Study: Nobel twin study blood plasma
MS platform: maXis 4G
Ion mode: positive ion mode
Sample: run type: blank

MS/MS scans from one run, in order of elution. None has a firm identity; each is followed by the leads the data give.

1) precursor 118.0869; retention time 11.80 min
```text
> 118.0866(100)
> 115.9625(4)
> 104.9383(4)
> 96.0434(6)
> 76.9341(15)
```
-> Ion formula C5H12NO2+; adduct and structure open. A better scan would help confirm this.

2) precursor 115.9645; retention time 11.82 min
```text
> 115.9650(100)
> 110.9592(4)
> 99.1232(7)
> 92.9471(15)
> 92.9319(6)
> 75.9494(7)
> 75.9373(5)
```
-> Likely inorganic or metal-containing ion. Estimated probability 0.65.

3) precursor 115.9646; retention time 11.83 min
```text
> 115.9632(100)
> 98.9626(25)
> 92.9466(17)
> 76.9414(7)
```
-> Likely inorganic or metal-containing ion. A better scan would help confirm this. Estimated probability 0.78.

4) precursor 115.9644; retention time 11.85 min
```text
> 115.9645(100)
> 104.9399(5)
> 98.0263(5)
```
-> Likely inorganic or metal-containing ion. A better scan would help confirm this. Estimated probability 0.73.

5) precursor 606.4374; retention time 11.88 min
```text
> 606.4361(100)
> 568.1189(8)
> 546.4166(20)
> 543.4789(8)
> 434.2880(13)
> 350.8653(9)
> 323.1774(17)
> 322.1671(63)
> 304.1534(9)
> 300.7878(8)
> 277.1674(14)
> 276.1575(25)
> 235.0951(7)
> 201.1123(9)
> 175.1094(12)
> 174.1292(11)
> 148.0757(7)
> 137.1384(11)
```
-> Neutral losses: C2H4O2 to 546.4166. Small ions: 174.1292 C12H16N+.

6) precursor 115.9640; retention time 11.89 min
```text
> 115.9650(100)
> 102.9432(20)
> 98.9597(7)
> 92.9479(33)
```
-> Likely inorganic or metal-containing ion. A better scan would help confirm this. Estimated probability 0.78.

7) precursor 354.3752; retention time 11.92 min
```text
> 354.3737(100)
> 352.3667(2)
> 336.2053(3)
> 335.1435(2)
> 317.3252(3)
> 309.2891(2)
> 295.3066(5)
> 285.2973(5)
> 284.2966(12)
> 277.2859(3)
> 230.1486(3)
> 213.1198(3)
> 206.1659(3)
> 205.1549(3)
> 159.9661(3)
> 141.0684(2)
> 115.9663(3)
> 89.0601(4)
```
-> Ion formula C23H48NO+; adduct and structure open. A better scan would help confirm this.

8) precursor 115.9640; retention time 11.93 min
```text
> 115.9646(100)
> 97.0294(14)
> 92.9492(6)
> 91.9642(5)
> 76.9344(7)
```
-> Likely inorganic or metal-containing ion. Estimated probability 0.65.

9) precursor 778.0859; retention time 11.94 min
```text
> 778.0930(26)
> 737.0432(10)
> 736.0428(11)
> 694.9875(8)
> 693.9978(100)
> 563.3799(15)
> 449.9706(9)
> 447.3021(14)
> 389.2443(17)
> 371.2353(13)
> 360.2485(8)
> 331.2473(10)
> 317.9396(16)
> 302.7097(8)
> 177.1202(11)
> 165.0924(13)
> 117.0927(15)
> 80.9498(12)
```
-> Neutral losses: C3H6 to 736.0428. Small ions: 165.0924 C10H13O2+.

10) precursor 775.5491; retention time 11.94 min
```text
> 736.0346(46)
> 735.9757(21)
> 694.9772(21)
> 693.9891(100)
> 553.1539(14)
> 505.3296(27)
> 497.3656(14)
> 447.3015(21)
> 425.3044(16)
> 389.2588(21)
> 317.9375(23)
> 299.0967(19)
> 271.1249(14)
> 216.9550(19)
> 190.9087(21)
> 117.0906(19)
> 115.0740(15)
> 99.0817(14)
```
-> Small ions: 99.0817 C6H11O+.

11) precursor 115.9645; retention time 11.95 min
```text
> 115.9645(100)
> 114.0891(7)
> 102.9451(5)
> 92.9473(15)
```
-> Likely inorganic or metal-containing ion. A better scan would help confirm this. Estimated probability 0.77.

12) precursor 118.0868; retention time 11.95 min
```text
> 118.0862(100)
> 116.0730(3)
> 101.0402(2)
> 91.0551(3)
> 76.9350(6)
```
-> Tentative composition C5H12NO2+. A better scan would help confirm this.

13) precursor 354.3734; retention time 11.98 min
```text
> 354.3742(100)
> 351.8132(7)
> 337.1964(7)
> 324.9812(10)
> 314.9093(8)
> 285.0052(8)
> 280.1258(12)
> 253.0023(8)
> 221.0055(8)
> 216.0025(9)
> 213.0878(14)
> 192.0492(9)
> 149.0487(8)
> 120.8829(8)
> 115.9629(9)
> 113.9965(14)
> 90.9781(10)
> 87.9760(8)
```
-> Ion formula C23H48NO+; adduct and structure open. A better scan would help confirm this.

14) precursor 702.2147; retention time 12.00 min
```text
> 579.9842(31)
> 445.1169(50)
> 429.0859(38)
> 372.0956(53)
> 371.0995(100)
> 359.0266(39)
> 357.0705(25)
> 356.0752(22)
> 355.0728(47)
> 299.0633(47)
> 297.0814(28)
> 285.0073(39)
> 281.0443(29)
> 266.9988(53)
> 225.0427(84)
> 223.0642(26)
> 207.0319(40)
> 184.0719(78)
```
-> Likely siloxane background ion. A better scan would help confirm this. Estimated probability 0.93.

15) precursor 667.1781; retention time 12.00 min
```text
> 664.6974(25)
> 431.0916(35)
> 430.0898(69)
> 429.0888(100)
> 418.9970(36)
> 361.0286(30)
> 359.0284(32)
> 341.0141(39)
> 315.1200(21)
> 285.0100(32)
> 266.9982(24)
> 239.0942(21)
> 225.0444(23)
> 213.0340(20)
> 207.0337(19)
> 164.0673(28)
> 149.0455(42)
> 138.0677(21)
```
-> Likely siloxane background ion. A better scan would help confirm this. Estimated probability 0.93.
